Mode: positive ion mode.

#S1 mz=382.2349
57.0705, 4 = C4H9+ / 74.0970, 42 = C4H12N+ / 81.0703, 2 / 83.0859, 2 / 93.0704, 2 / 95.0857, 2 = C7H11+ / 105.0700, 2 = C8H9+ / 107.0858, 3 = C8H11+ / 119.0859, 2 / 121.1009, 2 /
133.1011, 2 / 147.1170, 2 / 149.0961, 2 = C10H13O+ / 157.1016, 2 = C12H13+ / 159.1169, 2 / 167.1070, 2 = C10H15O2+ / 171.1169, 3 / 197.1329, 2 = C15H17+ (C7H16NNaO3 lost) / 301.1776, 2 = C17H26NaO3+ (C5H7N lost) / 321.2053, 2 /
347.1870, 2 / 382.2355, 100 = C22H33NNaO3+ precursor
Assignment: C22H33NNaO3+; most likely C22H33NO3 as [M+Na]+. No structure assigned. RT 5.6 min.
Ranked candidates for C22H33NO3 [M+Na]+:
0.17 CC(=O)NC1CCC2(C)C(=CCC3C2CCC2(C)C(C(=O)O)CCC32)C1
0.09 CC1(C(=O)O)CCCC2(C)C3CC4C#CC3(CCC12)CC4C[N+](C)(C)[O-]
0.74 none of these

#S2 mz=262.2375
56.0502, 14 = C3H6N+ / 57.0705, 9 = C4H9+ / 58.0658, 10 = C3H8N+ / 60.0451, 5 = C2H6NO+ / 71.0862, 4 = C5H11+ (C9H21NO3 lost) / 74.0606, 17 = C3H8NO+ (C11H24O2 lost) / 85.1017, 3 = C6H13+ (C8H19NO3 lost) / 86.0605, 3 = C4H8NO+ (C10H24O2 lost) / 88.0762, 17 = C4H10NO+ (C10H22O2 lost) / 104.0710, 1 /
105.0699, 2 / 118.0864, 7 = C5H12NO2+ (C9H20O lost) / 119.0855, 3 = C9H11+ (C5H21NO3 lost) / 122.0814, 15 = C4H12NO3+ (C10H20 lost) / 133.1016, 1 / 147.1165, 1 / 198.1362, 2 / 203.1795, 3 / 214.2164, 71 = C13H28NO+ (CH4O2 lost) / 215.2199, 10 /
244.2271, 3 = C14H30NO2+ (H2O lost) / 262.2376, 100 = C14H32NO3+ precursor
Assignment: Tentatively N,N-bis(2-hydroxyethyl)decan-1-amine oxide, CCCCCCCCCC[N+]([O-])(CCO)CCO or a related isomer (C14H31NO3, [M+H]+). RT 5.6 min.
Ranked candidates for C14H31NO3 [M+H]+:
0.62 N,N-bis(2-hydroxyethyl)decan-1-amine oxide, CCCCCCCCCC[N+]([O-])(CCO)CCO
0.38 none of these

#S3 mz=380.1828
57.0704, 13 = C4H9+ / 60.0448, 7 = C2H6NO+ / 74.0969, 100 = C4H12N+ / 81.0704, 6 = C6H9+ / 82.0266, 7 = C2H5NNaO+ / 95.0854, 11 = C7H11+ / 107.0856, 14 = C8H11+ / 109.1012, 12 = C8H13+ / 121.1010, 10 / 133.1008, 7 /
135.1164, 7 / 145.1009, 6 / 147.0804, 6 = C10H11O+ / 147.1158, 7 / 159.1169, 6 / 167.1059, 8 = C10H15O2+ / 193.0493, 7 = C10H9O4+ (C11H18NNa lost) / 218.2051, 16 / 262.1886, 6 / 317.1736, 6 /
364.2829, 13 / 380.1812, 83 = C21H27NNaO4+ precursor
Assignment: Tentative composition C21H27NNaO4+. Another ion of the same compound would help confirm this. RT 5.7 min.

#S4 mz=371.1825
93.0704, 2 / 95.0859, 2 / 107.0858, 3 / 109.1014, 2 / 121.1014, 6 / 145.1011, 2 / 147.0804, 29 = C10H11O+ / 161.0961, 8 = C11H13O+ / 175.1116, 3 / 187.1117, 9 = C13H15O+ (C7H13NaO4 lost) /
189.1274, 3 / 195.1169, 4 / 209.1332, 3 / 211.1479, 2 / 213.1276, 4 = C15H17O+ (C5H11NaO4 lost) / 241.1949, 5 = C18H25+ (C2H3NaO5 lost) / 251.1793, 16 = C19H23+ (CH5NaO5 lost) / 254.1664, 4 / 269.1898, 27 = C19H25O+ (CH3NaO4 lost) / 287.1990, 2 /
297.1849, 8 = C20H25O2+ (H3NaO3 lost) / 315.1951, 100
Assignment: C20H28NaO5+; most likely C20H28O5 as [M+Na]+. No structure assigned. Another ion of the same compound would help confirm this. RT 5.6 min.

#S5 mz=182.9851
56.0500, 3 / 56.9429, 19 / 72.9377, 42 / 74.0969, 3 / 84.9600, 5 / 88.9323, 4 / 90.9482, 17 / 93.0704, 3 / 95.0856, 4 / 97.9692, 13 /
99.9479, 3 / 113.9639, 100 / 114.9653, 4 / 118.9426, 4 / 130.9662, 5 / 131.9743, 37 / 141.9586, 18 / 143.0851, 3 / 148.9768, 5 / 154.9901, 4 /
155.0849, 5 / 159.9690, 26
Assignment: Likely inorganic or metal-containing ion. RT 5.6 min.

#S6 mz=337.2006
69.0702, 19 = C5H9+ / 74.0969, 100 / 81.0704, 34 = C6H9+ / 93.0704, 27 = C7H9+ / 95.0860, 31 = C7H11+ / 107.0859, 39 = C8H11+ / 109.1012, 22 = C8H13+ / 110.0366, 43 = C6H6O2+• / 111.0446, 47 = C6H7O2+ / 119.0853, 22 = C9H11+ /
121.1012, 50 / 122.1085, 19 / 123.1167, 49 = C9H15+ / 133.1010, 19 / 135.1167, 20 / 137.0961, 26 = C9H13O+ / 154.0983, 20 / 163.1108, 18 / 181.1219, 44 = C11H17O2+ (C8H12O3 lost) / 247.1680, 20 /
261.1841, 21 = C17H25O2+ (C2H4O3 lost) / 276.2076, 22 = C18H28O2+•
Assignment: C19H29O5+; most likely C19H28O5 as [M+H]+. No structure assigned. A better scan would help confirm this. RT 5.6 min.

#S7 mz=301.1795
71.0497, 33 = C4H7O+ / 81.0705, 23 = C6H9+ / 95.0859, 37 = C7H11+ / 107.0858, 27 = C8H11+ (C11H14O3 lost) / 109.1015, 100 = C8H13+ (C11H12O3 lost) / 117.0700, 29 = C9H9+ (C10H16O3 lost) / 119.0858, 24 = C9H11+ (C10H14O3 lost) / 121.1014, 25 / 131.0858, 57 / 133.1010, 33 /
143.0857, 25 = C11H11+ (C8H14O3 lost) / 147.1169, 58 / 157.1015, 27 = C12H13+ (C7H12O3 lost) / 159.0796, 23 = C11H11O+ (C8H14O2 lost) / 173.0959, 31 = C12H13O+ (C7H12O2 lost) / 193.1220, 32 = C12H17O2+ (C7H8O lost) / 199.1124, 30 = C14H15O+ (C5H10O2 lost) / 199.1475, 23 = C15H19+ (C4H6O3 lost) / 227.1072, 29 = C15H15O2+ (C4H10O lost) / 255.1734, 76 /
255.2091, 24 / 301.1786, 70 = C19H25O3+ precursor
Assignment: Tentatively Angustanoic acid G, CC(=O)c1ccc2c(c1)CCC1C(C)(C(=O)O)CCCC21C or a related isomer (C19H24O3, [M+H]+). RT 5.7 min.
Ranked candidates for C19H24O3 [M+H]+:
0.29 Angustanoic acid G, CC(=O)c1ccc2c(c1)CCC1C(C)(C(=O)O)CCCC21C
0.71 none of these

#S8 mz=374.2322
95.0859, 4 / 107.0858, 4 = C8H11+ / 121.1013, 8 / 147.0803, 8 = C10H11O+ / 161.0960, 9 = C11H13O+ / 175.1116, 3 / 187.1115, 9 = C13H15O+ (C9H17NO3 lost) / 189.1273, 4 / 195.1167, 6 = C15H15+ (C7H17NO4 lost) / 209.1328, 4 = C16H17+ (C6H15NO4 lost) /
211.1479, 3 / 213.1272, 5 = C15H17O+ (C7H15NO3 lost) / 241.1946, 6 = C18H25+ (C4H7NO4 lost) / 251.1790, 21 = C19H23+ (C3H9NO4 lost) / 252.1827, 5 / 254.1662, 5 / 269.1895, 32 = C19H25O+ (C3H7NO3 lost) / 270.1930, 7 / 297.1844, 11 = C20H25O2+ (C2H7NO2 lost) / 315.1949, 100 = C20H27O3+ (C2H5NO lost) /
316.1983, 25 / 317.2015, 3
Assignment: Tentative composition C22H32NO4+. RT 5.6 min.

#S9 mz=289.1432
95.0858, 2 / 107.0857, 3 / 121.0285, 3 / 121.1011, 2 / 135.1171, 1 / 145.0646, 2 / 147.0437, 2 / 147.0803, 3 / 159.1167, 1 / 161.0596, 100 = C10H9O2+ (C7H12O2 lost) /
162.0630, 12 / 173.0596, 18 = C11H9O2+ (C6H12O2 lost) / 174.0630, 2 / 187.0752, 16 = C12H11O2+ (C5H10O2 lost) / 188.0789, 2 / 225.1273, 3 / 227.1427, 2 / 243.1378, 9 = C16H19O2+ (CH2O2 lost) / 243.2106, 2 / 244.1418, 2 /
245.1537, 2 / 289.1433, 14 = C17H21O4+ precursor
Assignment: Tentatively CC1(C(=O)O)CCCC2(C)c3ccc(O)cc3C(=O)CC12 (C17H20O4, [M+H]+). RT 5.6 min.
Ranked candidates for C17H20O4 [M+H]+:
0.65 CC1(C(=O)O)CCCC2(C)c3ccc(O)cc3C(=O)CC12
0.03 CC1(C(=O)O)CCCC2(C)c3cc(O)ccc3C(=O)CC12 (in silico)
0.32 none of these

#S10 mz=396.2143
57.0706, 3 = C4H9+ / 74.0970, 26 = C4H12N+ / 75.1002, 1 / 82.0268, 24 = C2H5NNaO+ / 95.0860, 1 / 99.0500, 1 / 99.0563, 1 / 107.0857, 1 / 121.1013, 1 / 145.1014, 1 /
187.1120, 1 / 218.0247, 1 / 218.0503, 1 / 303.3414, 1 / 334.2131, 1 / 337.1765, 5 / 338.1789, 1 / 355.1882, 2 = C20H28NaO4+ (C2H3N lost) / 356.1953, 1 / 378.2032, 4 = C22H29NNaO3+ (H2O lost) /
379.2084, 1 / 396.2142, 100 = C22H31NNaO4+ precursor
Assignment: C22H31NNaO4+; most likely C22H31NO4 as [M+Na]+. No structure assigned. RT 5.6 min.

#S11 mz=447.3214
57.0706, 9 = C4H9+ / 60.0450, 1 / 74.0970, 100 = C4H12N+ / 75.1003, 4 / 109.1011, 1 / 135.1165, 1 / 147.0804, 56 = C10H11O+ / 147.1165, 2 / 148.0837, 6 / 161.0954, 2 /
187.1110, 3 / 195.1165, 1 / 251.1791, 5 / 269.1892, 5 = C19H25O+ (C7H18N2O3 lost) / 270.1915, 1 / 271.2050, 2 / 297.1853, 4 / 299.2000, 2 / 315.1951, 46 = C20H27O3+ (C6H16N2O lost) / 316.1985, 10 /
317.2065, 3 / 356.2226, 2
Assignment: Tentative composition C26H43N2O4+. Another ion of the same compound would help confirm this. RT 5.6 min.

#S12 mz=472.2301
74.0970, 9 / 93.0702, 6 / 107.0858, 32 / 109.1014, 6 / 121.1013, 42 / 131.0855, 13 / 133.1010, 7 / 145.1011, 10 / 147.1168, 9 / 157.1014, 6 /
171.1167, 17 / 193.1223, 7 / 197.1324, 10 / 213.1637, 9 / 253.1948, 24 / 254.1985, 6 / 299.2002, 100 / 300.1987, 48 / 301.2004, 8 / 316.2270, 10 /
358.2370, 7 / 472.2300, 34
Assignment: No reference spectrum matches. No formula scored well. By mass alone: 157.1014 C12H13+, 109.1014 C8H13+, 107.0858 C8H11+, 93.0702 C7H9+. RT 5.7 min.

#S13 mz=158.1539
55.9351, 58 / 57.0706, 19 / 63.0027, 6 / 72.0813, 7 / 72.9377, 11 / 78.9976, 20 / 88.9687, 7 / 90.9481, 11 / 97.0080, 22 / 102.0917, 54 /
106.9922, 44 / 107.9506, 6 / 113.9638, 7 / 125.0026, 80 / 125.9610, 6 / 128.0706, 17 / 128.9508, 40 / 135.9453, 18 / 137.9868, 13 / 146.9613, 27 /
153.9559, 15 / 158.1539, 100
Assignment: Tentative composition C9H20NO+. Some main peaks are unassigned, so the spectrum may be mixed. RT 5.6 min.

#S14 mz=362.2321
60.0451, 40 / 74.0969, 100 / 81.0705, 32 = C6H9+ / 93.0703, 20 = C7H9+ / 95.0857, 40 = C7H11+ / 107.0857, 36 = C8H11+ / 109.1014, 54 = C8H13+ / 119.0858, 26 = C9H11+ / 121.1015, 39 / 123.1169, 23 = C9H15+ /
133.1014, 32 / 147.1170, 23 / 149.0964, 25 = C10H13O+ / 159.1173, 23 / 177.1638, 30 = C13H21+ (C8H11NO4 lost) / 218.7509, 22 / 255.2096, 20 / 257.2161, 27 / 285.1842, 28 = C19H25O2+ (C2H7NO2 lost) / 301.1790, 21 = C19H25O3+ (C2H7NO lost) /
303.2241, 55 / 346.2749, 42
Assignment: Tentative composition C21H32NO4+. RT 5.7 min.

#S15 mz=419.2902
57.0705, 13 = C4H9+ / 60.0448, 4 / 71.0861, 8 = C5H11+ / 74.0970, 100 = C4H12N+ / 85.1014, 3 / 95.0857, 3 / 107.0857, 3 / 149.0235, 6 = C8H5O3+ / 157.1008, 3 / 159.1165, 2 /
171.1162, 3 / 195.1163, 6 = C15H15+ / 211.1476, 3 / 251.1791, 25 / 252.1823, 6 / 253.1910, 3 / 269.1887, 3 / 297.1843, 17 / 298.1898, 5 / 315.1949, 13 = C20H27O3+ (C4H12N2O lost) /
316.1972, 3 / 356.2209, 3
Assignment: Tentative composition C24H39N2O4+. Another ion of the same compound would help confirm this. RT 5.6 min.

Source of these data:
Source given for the study: environmental samples
Acquired on: Q Exactive HF
Preparation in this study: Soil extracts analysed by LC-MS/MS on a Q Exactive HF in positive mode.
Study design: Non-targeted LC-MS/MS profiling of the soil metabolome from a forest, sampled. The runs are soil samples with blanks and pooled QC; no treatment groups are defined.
Material: forest soil
Setting: forest
Method: positive mode LC-MS/MS, Q Exactive HF
Data set: Tuebingen Forest Soil Meta-Metabolome
